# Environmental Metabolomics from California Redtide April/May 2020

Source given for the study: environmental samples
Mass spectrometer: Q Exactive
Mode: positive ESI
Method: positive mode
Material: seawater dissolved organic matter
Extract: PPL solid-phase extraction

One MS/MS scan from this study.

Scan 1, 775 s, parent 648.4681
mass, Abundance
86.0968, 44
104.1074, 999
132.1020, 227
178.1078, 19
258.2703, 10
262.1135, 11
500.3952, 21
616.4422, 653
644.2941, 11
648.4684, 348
Tentative formulas, best first: C34H66NO10+ (90% of fragment height). Mass differences fit CH4O to 616.4422. Low-mass fragments fit 132.1020 C6H14NO2+, 104.1074 C5H14NO+.
